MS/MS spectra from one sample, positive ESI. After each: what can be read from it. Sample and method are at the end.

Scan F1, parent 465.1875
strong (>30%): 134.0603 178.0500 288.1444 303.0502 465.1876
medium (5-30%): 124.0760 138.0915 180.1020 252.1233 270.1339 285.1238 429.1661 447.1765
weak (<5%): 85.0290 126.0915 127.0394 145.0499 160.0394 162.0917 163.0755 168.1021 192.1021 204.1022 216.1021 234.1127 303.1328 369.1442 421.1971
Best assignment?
Likely formula C22H28N2O9 ([M+H]+, ion C22H29N2O9+). This scan alone may not settle the call. Estimated probability 0.86. RT = 275 s.
Peak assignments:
- 124.0760 = C7H10NO+
- 134.0603 = C8H8NO+
- 138.0915 = C8H12NO+
- 178.0500 = C9H8NO3+
- 180.1020 = C10H14NO2+
- 216.1021 = C13H14NO2+
- 252.1233 = C13H18NO4+
- 270.1339 = C13H20NO5+
- 285.1238 = C16H17N2O3+
- 288.1444 = C13H22NO6+
- 303.0502 = C15H11O7+
- 429.1661 = C22H25N2O7+ loss of 2 H2O
- 447.1765 = C22H27N2O8+ loss of H2O
- 465.1876 = C22H29N2O9+ (precursor)

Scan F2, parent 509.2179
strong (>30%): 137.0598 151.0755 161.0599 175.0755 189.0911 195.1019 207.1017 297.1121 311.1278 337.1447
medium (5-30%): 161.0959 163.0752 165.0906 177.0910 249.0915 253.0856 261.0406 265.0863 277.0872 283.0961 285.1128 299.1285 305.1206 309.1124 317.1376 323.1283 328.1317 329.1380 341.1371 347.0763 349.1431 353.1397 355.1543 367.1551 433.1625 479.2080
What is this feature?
Likely formula C29H32O8 ([M+H]+, ion C29H33O8+). Estimated probability 0.85. RT = 280 s.
Peak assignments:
- 137.0598 = C8H9O2+
- 151.0755 = C9H11O2+
- 161.0599 = C10H9O2+
- 161.0959 = C11H13O+
- 163.0752 = C10H11O2+
- 165.0906 = C10H13O2+
- 175.0755 = C11H11O2+
- 177.0910 = C11H13O2+
- 189.0911 = C12H13O2+
- 195.1019 = C11H15O3+
- 207.1017 = C12H15O3+
- 249.0915 = C17H13O2+
- 253.0856 = C16H13O3+
- 261.0406 = C13H9O6+
- 265.0863 = C17H13O3+
- 277.0872 = C18H13O3+
- 283.0961 = C17H15O4+
- 285.1128 = C17H17O4+
- 297.1121 = C18H17O4+
- 299.1285 = C18H19O4+
- 309.1124 = C19H17O4+
- 311.1278 = C19H19O4+
- 317.1376 = C18H21O5+
- 323.1283 = C20H19O4+
- 329.1380 = C19H21O5+
- 337.1447 = C21H21O4+
- 341.1371 = C20H21O5+
- 347.0763 = C17H15O8+
- 349.1431 = C22H21O4+
- 353.1397 = C21H21O5+
- 355.1543 = C21H23O5+
- 367.1551 = C22H23O5+
- 479.2080 = C28H31O7+ loss of CH2O

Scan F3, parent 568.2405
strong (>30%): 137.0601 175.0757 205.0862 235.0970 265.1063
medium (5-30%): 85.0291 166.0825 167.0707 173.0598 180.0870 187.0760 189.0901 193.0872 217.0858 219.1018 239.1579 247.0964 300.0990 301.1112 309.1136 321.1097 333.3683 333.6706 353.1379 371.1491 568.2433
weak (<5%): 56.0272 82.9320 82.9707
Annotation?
[M+NH4]+ of C27H34O12; a weak lead is Isoeucommin A, COc1cc(C2OCC3C(c4cc(OC)c(O)c(OC)c4)OCC23)ccc1OC1OC(CO)C(O)C(O)C1O or something close to it. Estimated probability 0.52. RT = 282 s.
Chance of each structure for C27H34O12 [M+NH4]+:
- Isoeucommin A, COc1cc(C2OCC3C(c4cc(OC)c(O)c(OC)c4)OCC23)ccc1OC1OC(CO)C(O)C(O)C1O 26%
- Eucommin A, COc1cc(C2OCC3C(c4cc(OC)c(OC5OC(CO)C(O)C(O)C5O)c(OC)c4)OCC23)ccc1O 11%
- not listed 63%
Peak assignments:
- 85.0291 = C4H5O2+
- 137.0601 = C8H9O2+
- 167.0707 = C9H11O3+
- 173.0598 = C11H9O2+
- 175.0757 = C11H11O2+
- 180.0870 = C6H14NO5+
- 187.0760 = C12H11O2+
- 205.0862 = C12H13O3+
- 217.0858 = C13H13O3+
- 219.1018 = C13H15O3+
- 235.0970 = C13H15O4+
- 247.0964 = C14H15O4+
- 265.1063 = C14H17O5+
- 309.1136 = C19H17O4+
- 371.1491 = C21H23O6+
- 568.2433 = C27H38NO12+ (precursor)

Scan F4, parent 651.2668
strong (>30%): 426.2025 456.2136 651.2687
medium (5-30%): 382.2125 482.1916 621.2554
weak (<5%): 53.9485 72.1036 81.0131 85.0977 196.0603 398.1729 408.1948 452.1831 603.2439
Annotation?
Best ion formula, uncertain: C33H39N4O10+. This scan alone may not settle the call. Estimated probability 0.72. RT = 283 s.
Peak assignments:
- 382.2125 = C22H28N3O3+
- 426.2025 = C23H28N3O5+
- 456.2136 = C24H30N3O6+
- 482.1916 = C25H28N3O7+
- 621.2554 = C32H37N4O9+ loss of CH2O
- 651.2687 = C33H39N4O10+ (precursor)

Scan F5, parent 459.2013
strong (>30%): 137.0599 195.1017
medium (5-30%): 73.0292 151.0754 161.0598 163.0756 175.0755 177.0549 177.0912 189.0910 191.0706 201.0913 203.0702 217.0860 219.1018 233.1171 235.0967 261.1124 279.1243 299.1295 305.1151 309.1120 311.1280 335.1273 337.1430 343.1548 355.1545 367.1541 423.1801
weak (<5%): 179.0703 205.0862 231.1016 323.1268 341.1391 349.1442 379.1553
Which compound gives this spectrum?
Best ion formula, uncertain: C25H31O8+. Estimated probability 0.86. RT = 286 s.
Peak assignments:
- 73.0292 = C3H5O2+
- 137.0599 = C8H9O2+
- 151.0754 = C9H11O2+
- 161.0598 = C10H9O2+
- 163.0756 = C10H11O2+
- 175.0755 = C11H11O2+
- 177.0549 = C10H9O3+
- 177.0912 = C11H13O2+
- 179.0703 = C10H11O3+
- 189.0910 = C12H13O2+
- 191.0706 = C11H11O3+
- 195.1017 = C11H15O3+
- 201.0913 = C13H13O2+
- 203.0702 = C12H11O3+
- 205.0862 = C12H13O3+
- 217.0860 = C13H13O3+
- 219.1018 = C13H15O3+
- 231.1016 = C14H15O3+
- 233.1171 = C14H17O3+
- 235.0967 = C13H15O4+
- 261.1124 = C15H17O4+
- 279.1243 = C15H19O5+
- 299.1295 = C18H19O4+
- 309.1120 = C19H17O4+
- 311.1280 = C19H19O4+
- 323.1268 = C20H19O4+
- 337.1430 = C21H21O4+
- 341.1391 = C20H21O5+
- 343.1548 = C20H23O5+
- 349.1442 = C22H21O4+
- 355.1545 = C21H23O5+
- 367.1541 = C22H23O5+ loss of C3H8O3
- 379.1553 = C23H23O5+ loss of C2H8O3
- 423.1801 = C25H27O6+ loss of 2 H2O

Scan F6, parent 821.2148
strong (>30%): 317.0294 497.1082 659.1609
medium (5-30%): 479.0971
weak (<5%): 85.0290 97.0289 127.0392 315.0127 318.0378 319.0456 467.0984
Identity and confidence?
Likely formula C37H40O21 ([M+H]+, ion C37H41O21+). Estimated probability 0.82. RT = 287 s.
Peak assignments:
- 317.0294 = C15H9O8+
- 479.0971 = C25H19O10+
- 497.1082 = C25H21O11+
- 659.1609 = C31H31O16+

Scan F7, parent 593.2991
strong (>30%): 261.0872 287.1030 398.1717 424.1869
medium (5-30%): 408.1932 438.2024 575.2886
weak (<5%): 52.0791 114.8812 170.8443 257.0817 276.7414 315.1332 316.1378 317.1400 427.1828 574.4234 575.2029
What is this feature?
Best ion formula, uncertain: C32H41N4O7+. Estimated probability 0.50. RT = 287 s.
Peak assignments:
- 261.0872 = C13H13N2O4+
- 287.1030 = C15H15N2O4+
- 398.1717 = C21H24N3O5+
- 408.1932 = C23H26N3O4+
- 424.1869 = C23H26N3O5+
- 438.2024 = C24H28N3O5+
- 575.2886 = C32H39N4O6+ loss of H2O

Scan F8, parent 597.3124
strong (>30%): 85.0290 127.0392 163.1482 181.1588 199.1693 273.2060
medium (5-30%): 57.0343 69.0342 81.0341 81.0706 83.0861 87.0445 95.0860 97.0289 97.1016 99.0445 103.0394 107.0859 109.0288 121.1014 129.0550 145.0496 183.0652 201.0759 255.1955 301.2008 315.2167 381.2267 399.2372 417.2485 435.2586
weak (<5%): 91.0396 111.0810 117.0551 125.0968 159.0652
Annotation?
Best ion formula, uncertain: C27H49O14+. Estimated probability 0.76. RT = 288 s.
Peak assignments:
- 57.0343 = C3H5O+
- 69.0342 = C4H5O+
- 81.0341 = C5H5O+
- 81.0706 = C6H9+
- 83.0861 = C6H11+
- 85.0290 = C4H5O2+
- 87.0445 = C4H7O2+
- 91.0396 = C3H7O3+
- 95.0860 = C7H11+
- 97.0289 = C5H5O2+
- 97.1016 = C7H13+
- 99.0445 = C5H7O2+
- 103.0394 = C4H7O3+
- 107.0859 = C8H11+
- 109.0288 = C6H5O2+
- 111.0810 = C7H11O+
- 121.1014 = C9H13+
- 127.0392 = C6H7O3+
- 129.0550 = C6H9O3+
- 145.0496 = C6H9O4+
- 159.0652 = C7H11O4+
- 163.1482 = C12H19+
- 181.1588 = C12H21O+
- 183.0652 = C9H11O4+
- 199.1693 = C12H23O2+
- 201.0759 = C9H13O5+
- 255.1955 = C15H27O3+
- 273.2060 = C15H29O4+
- 301.2008 = C16H29O5+
- 315.2167 = C17H31O5+
- 399.2372 = C21H35O7+
- 417.2485 = C21H37O8+
- 435.2586 = C21H39O9+

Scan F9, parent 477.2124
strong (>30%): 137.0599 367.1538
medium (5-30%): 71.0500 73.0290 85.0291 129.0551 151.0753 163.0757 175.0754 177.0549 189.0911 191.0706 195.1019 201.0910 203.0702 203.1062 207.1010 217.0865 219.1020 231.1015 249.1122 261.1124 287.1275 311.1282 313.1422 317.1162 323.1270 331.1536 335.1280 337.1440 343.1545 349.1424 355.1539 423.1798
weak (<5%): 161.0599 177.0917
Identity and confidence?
Likely formula C25H32O9 ([M+H]+, ion C25H33O9+). Estimated probability 0.85. RT = 289 s.
Peak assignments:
- 71.0500 = C4H7O+
- 73.0290 = C3H5O2+
- 85.0291 = C4H5O2+
- 129.0551 = C6H9O3+
- 137.0599 = C8H9O2+
- 151.0753 = C9H11O2+
- 161.0599 = C10H9O2+
- 163.0757 = C10H11O2+
- 175.0754 = C11H11O2+
- 177.0549 = C10H9O3+
- 177.0917 = C11H13O2+
- 189.0911 = C12H13O2+
- 191.0706 = C11H11O3+
- 195.1019 = C11H15O3+
- 201.0910 = C13H13O2+
- 203.0702 = C12H11O3+
- 203.1062 = C13H15O2+
- 207.1010 = C12H15O3+
- 217.0865 = C13H13O3+
- 219.1020 = C13H15O3+
- 231.1015 = C14H15O3+
- 249.1122 = C14H17O4+
- 261.1124 = C15H17O4+
- 287.1275 = C17H19O4+
- 311.1282 = C19H19O4+
- 313.1422 = C19H21O4+
- 331.1536 = C19H23O5+
- 343.1545 = C20H23O5+
- 349.1424 = C22H21O4+
- 355.1539 = C21H23O5+
- 367.1538 = C22H23O5+
- 423.1798 = C25H27O6+ loss of 3 H2O

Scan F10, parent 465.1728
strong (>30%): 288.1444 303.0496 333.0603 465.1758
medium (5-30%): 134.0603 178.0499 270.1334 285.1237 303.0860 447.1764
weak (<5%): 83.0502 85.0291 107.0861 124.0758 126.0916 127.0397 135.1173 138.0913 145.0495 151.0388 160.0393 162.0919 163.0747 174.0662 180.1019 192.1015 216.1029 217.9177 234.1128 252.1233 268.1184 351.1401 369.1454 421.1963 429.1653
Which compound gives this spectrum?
Best ion formula, uncertain: C21H30NaO10+. This scan alone may not settle the call. RT = 289 s

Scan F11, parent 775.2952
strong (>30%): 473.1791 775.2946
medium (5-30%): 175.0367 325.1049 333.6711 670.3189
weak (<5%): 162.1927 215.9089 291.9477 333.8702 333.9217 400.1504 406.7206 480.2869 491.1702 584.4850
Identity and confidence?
Best ion formula, uncertain: C37H47N2O16+. This ion alone may not settle the call. Estimated probability 0.53. RT = 294 s.
Peak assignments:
- 325.1049 = C14H17N2O7+
- 775.2946 = C37H47N2O16+ (precursor)

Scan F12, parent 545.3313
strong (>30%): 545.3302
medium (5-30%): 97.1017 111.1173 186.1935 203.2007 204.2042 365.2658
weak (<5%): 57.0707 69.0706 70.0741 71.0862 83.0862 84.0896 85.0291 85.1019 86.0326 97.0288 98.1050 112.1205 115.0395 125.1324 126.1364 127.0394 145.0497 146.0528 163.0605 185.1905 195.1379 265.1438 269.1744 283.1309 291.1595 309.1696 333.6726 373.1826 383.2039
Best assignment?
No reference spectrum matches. No formula scored well. By mass alone: 127.0394 C6H7O3+, 125.1324 C9H17+, 115.0395 C5H7O3+, 111.1173 C8H15+, 97.1017 C7H13+, 97.0288 C5H5O2+, 85.1019 C6H13+, 85.0291 C4H5O2+, 83.0862 C6H11+, 71.0862 C5H11+, 69.0706 C5H9+, 57.0707 C4H9+. RT = 296 s

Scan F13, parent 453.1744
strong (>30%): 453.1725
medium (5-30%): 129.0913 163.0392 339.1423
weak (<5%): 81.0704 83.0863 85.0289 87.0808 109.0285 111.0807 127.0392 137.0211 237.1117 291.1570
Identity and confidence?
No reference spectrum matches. Tentative formulas, best first: C20H30NaO10+ 0.23. By mass alone: 129.0913 C7H13O2+, 111.0807 C7H11O+, 83.0863 C6H11+. RT = 297 s

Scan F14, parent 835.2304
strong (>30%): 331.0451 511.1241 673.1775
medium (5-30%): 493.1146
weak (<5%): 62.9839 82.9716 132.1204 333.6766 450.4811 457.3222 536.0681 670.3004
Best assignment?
Best ion formula, uncertain: C38H43O21+. This ion alone may not settle the call. Estimated probability 0.58. RT = 298 s.
Peak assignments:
- 331.0451 = C16H11O8+
- 493.1146 = C26H21O10+
- 511.1241 = C26H23O11+
- 673.1775 = C32H33O16+

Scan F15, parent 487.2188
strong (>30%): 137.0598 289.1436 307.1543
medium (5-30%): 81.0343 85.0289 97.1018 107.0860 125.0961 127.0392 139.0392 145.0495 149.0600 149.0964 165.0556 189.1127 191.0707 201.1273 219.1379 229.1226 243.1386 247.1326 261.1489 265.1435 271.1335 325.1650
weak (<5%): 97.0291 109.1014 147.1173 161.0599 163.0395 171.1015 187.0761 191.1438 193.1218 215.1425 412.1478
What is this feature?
Best ion formula, uncertain: C23H35O11+. Estimated probability 0.64. RT = 298 s.
Peak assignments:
- 81.0343 = C5H5O+
- 85.0289 = C4H5O2+
- 97.0291 = C5H5O2+
- 97.1018 = C7H13+
- 107.0860 = C8H11+
- 125.0961 = C8H13O+
- 127.0392 = C6H7O3+
- 137.0598 = C8H9O2+
- 139.0392 = C7H7O3+
- 145.0495 = C6H9O4+
- 147.1173 = C11H15+
- 149.0600 = C9H9O2+
- 149.0964 = C10H13O+
- 163.0395 = C9H7O3+
- 165.0556 = C9H9O3+
- 171.1015 = C9H15O3+
- 189.1127 = C9H17O4+
- 191.0707 = C11H11O3+
- 201.1273 = C14H17O+
- 215.1425 = C15H19O+
- 219.1379 = C14H19O2+
- 229.1226 = C15H17O2+
- 243.1386 = C16H19O2+
- 247.1326 = C15H19O3+
- 261.1489 = C16H21O3+
- 265.1435 = C15H21O4+
- 289.1436 = C17H21O4+
- 307.1543 = C17H23O5+
- 325.1650 = C17H25O6+

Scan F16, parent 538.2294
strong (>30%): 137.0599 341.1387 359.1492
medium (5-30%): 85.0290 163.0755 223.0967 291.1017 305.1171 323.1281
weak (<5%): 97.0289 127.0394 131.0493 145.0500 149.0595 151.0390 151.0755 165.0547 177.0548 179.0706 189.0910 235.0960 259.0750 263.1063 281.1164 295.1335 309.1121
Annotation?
[M+NH4]+ of C26H32O11; a weak lead is Matairesinoside, COc1cc(CC2COC(=O)C2Cc2ccc(OC3OC(CO)C(O)C(O)C3O)c(OC)c2)ccc1O or something close to it. Estimated probability 0.53. RT = 299 s.
Chance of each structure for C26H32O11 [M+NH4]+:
- Matairesinoside, COc1cc(CC2COC(=O)C2Cc2ccc(OC3OC(CO)C(O)C(O)C3O)c(OC)c2)ccc1O 53%
- Styraxlignolide d, COc1cc(CC2C(=O)OCC2Cc2ccc(OC3OC(CO)C(O)C(O)C3O)c(OC)c2)ccc1O 8%
- not listed 39%
Peak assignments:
- 85.0290 = C4H5O2+
- 137.0599 = C8H9O2+
- 163.0755 = C10H11O2+
- 223.0967 = C12H15O4+
- 291.1017 = C19H15O3+
- 341.1387 = C20H21O5+
- 359.1492 = C20H23O6+

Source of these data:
Species: Juniperus communis
MS platform: Orbitrap Fusion
Material: leaf
Setting: botanical garden, adult live plants
Data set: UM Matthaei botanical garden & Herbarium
Keywords: Plant peptides
